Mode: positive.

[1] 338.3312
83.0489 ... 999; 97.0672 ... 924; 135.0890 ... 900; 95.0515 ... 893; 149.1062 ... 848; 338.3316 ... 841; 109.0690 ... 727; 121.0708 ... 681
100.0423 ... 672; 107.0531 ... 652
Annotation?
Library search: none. No confident formula. Fragments with one fitting formula: 83.0489 C5H7O+. Elutes at 6.8 min.

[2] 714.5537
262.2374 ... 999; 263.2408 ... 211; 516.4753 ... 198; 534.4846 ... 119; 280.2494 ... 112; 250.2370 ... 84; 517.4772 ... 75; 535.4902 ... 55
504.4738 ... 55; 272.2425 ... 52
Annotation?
Tentatively the lipid HexCer 34:2;O3 (C40H75NO9, [M+H]+). Elutes at 6.9 min.
Peak formulas, by exact mass: 262.2374 C14H32NO3+

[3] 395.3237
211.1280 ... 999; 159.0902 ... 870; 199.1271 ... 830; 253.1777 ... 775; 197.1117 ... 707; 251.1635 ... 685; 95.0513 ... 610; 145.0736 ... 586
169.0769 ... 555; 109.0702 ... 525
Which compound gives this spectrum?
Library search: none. No confident formula. Elutes at 6.5 min.

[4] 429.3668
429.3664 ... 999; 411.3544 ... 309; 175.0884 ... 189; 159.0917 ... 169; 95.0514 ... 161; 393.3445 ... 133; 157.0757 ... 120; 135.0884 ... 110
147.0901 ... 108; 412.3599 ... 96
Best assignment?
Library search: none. No confident formula. Losses from the precursor: H2O to 411.3544, 2 H2O to 393.3445. Fragments with one fitting formula: 159.0917 C10H11N2+, 157.0757 C10H9N2+. Elutes at 7.0 min.

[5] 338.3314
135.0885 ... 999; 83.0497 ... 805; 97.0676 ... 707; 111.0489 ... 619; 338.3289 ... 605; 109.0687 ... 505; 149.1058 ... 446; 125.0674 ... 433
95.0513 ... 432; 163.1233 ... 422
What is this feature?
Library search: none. No confident formula. Elutes at 6.8 min.

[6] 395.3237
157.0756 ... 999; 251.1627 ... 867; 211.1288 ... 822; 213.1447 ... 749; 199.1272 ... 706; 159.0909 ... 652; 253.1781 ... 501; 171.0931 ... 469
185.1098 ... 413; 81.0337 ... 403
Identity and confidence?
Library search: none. No confident formula. Fragments with one fitting formula: 157.0756 C10H9N2+, 81.0337 C5H5O+. Elutes at 6.5 min.

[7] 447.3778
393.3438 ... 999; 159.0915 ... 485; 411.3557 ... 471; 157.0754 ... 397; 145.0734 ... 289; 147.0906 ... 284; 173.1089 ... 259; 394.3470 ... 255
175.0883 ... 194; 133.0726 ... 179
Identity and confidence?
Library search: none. No confident formula. Losses from the precursor: 2 H2O to 411.3557. Fragments with one fitting formula: 159.0915 C10H11N2+. Elutes at 7.0 min.

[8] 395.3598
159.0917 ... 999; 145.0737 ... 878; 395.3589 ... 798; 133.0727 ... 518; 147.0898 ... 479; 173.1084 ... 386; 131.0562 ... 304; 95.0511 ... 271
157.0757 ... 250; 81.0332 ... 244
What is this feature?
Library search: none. No confident formula. Fragments with one fitting formula: 159.0917 C10H11N2+, 157.0757 C10H9N2+, 81.0332 C5H5O+. Elutes at 6.8 min.

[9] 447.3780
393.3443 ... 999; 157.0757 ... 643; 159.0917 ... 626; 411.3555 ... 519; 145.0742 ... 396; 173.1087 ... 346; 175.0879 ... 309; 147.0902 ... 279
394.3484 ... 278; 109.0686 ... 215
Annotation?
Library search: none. No confident formula. Losses from the precursor: 2 H2O to 411.3555, 3 H2O to 393.3443. Fragments with one fitting formula: 159.0917 C10H11N2+, 157.0757 C10H9N2+. Elutes at 7.0 min.

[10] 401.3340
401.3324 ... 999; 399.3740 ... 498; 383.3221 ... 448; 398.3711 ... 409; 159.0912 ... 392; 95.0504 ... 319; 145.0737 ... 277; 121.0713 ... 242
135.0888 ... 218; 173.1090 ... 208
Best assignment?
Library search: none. No confident formula. Losses from the precursor: H2O to 383.3221. Fragments with one fitting formula: 159.0912 C10H11N2+. Elutes at 6.6 min.

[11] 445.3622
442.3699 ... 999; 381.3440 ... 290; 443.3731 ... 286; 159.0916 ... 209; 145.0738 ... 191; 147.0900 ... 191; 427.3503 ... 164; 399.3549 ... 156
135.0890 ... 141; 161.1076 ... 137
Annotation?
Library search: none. No confident formula. Losses from the precursor: H2O to 427.3503, CH2O2 to 399.3549. Fragments with one fitting formula: 161.1076 C10H13N2+, 159.0916 C10H11N2+. Elutes at 6.6 min.

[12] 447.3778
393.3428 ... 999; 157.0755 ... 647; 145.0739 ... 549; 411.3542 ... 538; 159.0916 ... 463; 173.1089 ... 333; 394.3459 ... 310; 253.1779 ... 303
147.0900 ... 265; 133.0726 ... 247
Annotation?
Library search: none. No confident formula. Fragments with one fitting formula: 159.0916 C10H11N2+, 157.0755 C10H9N2+. Elutes at 7.0 min.

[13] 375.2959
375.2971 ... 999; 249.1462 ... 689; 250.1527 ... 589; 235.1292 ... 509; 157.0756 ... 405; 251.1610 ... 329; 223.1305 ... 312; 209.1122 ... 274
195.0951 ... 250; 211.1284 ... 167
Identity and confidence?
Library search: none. No confident formula. Fragments with one fitting formula: 157.0756 C10H9N2+. Elutes at 6.4 min.

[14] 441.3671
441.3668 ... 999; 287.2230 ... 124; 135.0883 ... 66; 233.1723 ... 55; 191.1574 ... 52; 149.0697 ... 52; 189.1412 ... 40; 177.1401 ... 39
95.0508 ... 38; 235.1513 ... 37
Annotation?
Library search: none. No confident formula. Elutes at 6.6 min.

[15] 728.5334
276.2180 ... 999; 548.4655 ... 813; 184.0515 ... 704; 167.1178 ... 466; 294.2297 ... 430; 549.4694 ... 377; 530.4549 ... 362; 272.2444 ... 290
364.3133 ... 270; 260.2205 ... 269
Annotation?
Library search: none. No confident formula. Fragments with one fitting formula: 167.1178 C9H15N2O+. Elutes at 6.4 min.

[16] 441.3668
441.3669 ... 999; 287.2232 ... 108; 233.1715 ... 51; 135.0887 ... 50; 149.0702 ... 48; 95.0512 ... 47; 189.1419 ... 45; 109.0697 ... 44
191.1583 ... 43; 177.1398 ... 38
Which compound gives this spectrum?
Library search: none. No confident formula. Elutes at 6.6 min.

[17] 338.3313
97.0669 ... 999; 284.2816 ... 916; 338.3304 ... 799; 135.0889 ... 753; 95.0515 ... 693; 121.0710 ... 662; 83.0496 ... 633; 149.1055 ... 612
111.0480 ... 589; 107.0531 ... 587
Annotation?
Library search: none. No confident formula. Fragments with one fitting formula: 83.0496 C5H7O+. Elutes at 6.8 min.

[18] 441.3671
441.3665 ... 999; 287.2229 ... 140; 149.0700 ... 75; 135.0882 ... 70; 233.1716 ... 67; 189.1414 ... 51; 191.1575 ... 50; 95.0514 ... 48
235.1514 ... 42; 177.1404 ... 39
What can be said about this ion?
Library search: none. No confident formula. Elutes at 6.6 min.

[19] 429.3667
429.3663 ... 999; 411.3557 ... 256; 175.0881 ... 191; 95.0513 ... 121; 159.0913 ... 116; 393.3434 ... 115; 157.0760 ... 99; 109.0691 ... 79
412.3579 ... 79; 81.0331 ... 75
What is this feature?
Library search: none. No confident formula. Losses from the precursor: H2O to 411.3557. Fragments with one fitting formula: 159.0913 C10H11N2+, 157.0760 C10H9N2+, 81.0331 C5H5O+. Elutes at 6.9 min.

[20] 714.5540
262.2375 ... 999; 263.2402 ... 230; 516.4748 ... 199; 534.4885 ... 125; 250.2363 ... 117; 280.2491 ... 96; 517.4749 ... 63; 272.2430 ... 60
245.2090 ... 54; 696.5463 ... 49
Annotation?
Tentatively the lipid HexCer 34:2;O3 (C40H75NO9, [M+H]+). Elutes at 7.0 min.
Peak formulas, by exact mass: 534.4885 C34H64NO3+; 262.2375 C14H32NO3+

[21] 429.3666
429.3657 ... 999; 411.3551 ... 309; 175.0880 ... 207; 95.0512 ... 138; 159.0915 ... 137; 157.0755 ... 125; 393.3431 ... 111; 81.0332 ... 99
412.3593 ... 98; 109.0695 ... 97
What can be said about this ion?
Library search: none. No confident formula. Losses from the precursor: H2O to 411.3551. Fragments with one fitting formula: 159.0915 C10H11N2+, 81.0332 C5H5O+. Elutes at 7.0 min.

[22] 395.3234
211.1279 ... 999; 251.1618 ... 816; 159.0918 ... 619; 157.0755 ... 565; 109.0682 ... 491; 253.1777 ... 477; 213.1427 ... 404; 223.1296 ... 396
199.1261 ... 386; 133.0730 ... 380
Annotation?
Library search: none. No confident formula. Fragments with one fitting formula: 159.0918 C10H11N2+. Elutes at 6.6 min.

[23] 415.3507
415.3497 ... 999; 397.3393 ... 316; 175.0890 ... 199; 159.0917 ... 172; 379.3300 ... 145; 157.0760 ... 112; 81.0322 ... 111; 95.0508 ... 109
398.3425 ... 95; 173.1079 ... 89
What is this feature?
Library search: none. No confident formula. Losses from the precursor: H2O to 397.3393. Fragments with one fitting formula: 159.0917 C10H11N2+, 157.0760 C10H9N2+. Elutes at 6.8 min.

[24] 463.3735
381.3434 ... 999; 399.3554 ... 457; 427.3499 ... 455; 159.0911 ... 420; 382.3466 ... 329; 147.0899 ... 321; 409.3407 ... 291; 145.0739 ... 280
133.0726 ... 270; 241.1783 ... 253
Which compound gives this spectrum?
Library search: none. No confident formula. Losses from the precursor: 3 H2O to 409.3407, CH2O2 + H2O to 399.3554. Elutes at 6.6 min.

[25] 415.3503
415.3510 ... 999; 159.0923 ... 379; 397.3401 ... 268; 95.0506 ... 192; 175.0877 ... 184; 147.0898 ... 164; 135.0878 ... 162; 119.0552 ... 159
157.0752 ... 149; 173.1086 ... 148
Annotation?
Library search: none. No confident formula. Losses from the precursor: H2O to 397.3401. Elutes at 6.8 min.

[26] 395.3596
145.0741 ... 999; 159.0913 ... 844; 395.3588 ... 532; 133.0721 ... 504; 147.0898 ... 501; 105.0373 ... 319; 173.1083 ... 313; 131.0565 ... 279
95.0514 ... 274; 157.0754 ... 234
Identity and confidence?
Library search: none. No confident formula. Fragments with one fitting formula: 159.0913 C10H11N2+. Elutes at 6.8 min.

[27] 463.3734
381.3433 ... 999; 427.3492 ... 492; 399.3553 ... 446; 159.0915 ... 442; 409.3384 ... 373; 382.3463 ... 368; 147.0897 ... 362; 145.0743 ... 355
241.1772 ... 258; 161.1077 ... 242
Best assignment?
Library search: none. No confident formula. Losses from the precursor: CH2O2 + H2O to 399.3553. Fragments with one fitting formula: 161.1077 C10H13N2+, 159.0915 C10H11N2+. Elutes at 6.6 min.

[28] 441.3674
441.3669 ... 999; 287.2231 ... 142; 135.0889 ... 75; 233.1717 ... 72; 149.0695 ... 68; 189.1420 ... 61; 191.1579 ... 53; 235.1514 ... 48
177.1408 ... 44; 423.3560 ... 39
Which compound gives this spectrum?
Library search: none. No confident formula. Losses from the precursor: H2O to 423.3560. Elutes at 6.6 min.

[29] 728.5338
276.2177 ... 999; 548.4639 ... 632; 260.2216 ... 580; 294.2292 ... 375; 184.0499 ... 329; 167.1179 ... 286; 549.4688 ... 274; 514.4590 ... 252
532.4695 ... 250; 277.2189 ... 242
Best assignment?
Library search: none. No confident formula. Fragments with one fitting formula: 167.1179 C9H15N2O+. Elutes at 6.3 min.

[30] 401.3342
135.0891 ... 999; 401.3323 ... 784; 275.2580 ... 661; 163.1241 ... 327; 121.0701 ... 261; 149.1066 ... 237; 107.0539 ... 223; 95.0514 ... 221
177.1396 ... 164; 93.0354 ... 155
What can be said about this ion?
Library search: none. No confident formula. Elutes at 7.0 min.

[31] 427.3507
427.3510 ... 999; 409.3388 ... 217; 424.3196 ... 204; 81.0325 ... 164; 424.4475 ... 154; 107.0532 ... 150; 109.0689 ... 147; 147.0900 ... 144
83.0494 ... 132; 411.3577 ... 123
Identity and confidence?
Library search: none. No confident formula. Losses from the precursor: H2O to 409.3388. Fragments with one fitting formula: 83.0494 C5H7O+. Elutes at 6.8 min.

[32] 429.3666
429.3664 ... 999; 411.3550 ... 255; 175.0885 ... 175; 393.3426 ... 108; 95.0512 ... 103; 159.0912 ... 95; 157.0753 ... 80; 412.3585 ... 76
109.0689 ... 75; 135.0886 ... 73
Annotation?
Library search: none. No confident formula. Losses from the precursor: H2O to 411.3550. Fragments with one fitting formula: 159.0912 C10H11N2+. Elutes at 6.9 min.

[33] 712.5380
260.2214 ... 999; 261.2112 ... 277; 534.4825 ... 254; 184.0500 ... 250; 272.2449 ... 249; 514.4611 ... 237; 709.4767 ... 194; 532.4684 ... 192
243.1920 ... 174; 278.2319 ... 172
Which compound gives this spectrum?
Tentative composition C40H74NO9+. A better scan would help confirm this. Elutes at 6.3 min.

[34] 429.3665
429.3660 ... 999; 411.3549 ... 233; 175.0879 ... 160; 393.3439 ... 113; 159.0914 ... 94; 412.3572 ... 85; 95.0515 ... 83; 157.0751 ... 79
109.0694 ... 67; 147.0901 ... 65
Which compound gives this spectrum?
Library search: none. No confident formula. Losses from the precursor: H2O to 411.3549, 2 H2O to 393.3439. Fragments with one fitting formula: 159.0914 C10H11N2+. Elutes at 7.0 min.

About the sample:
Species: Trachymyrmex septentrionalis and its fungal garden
MS platform: impact HD
Material: fungus garden
Extract: dichloromethane:methanol 2:1
Latitude and longitude as deposited: 34.58 N, 78.45 W
Title: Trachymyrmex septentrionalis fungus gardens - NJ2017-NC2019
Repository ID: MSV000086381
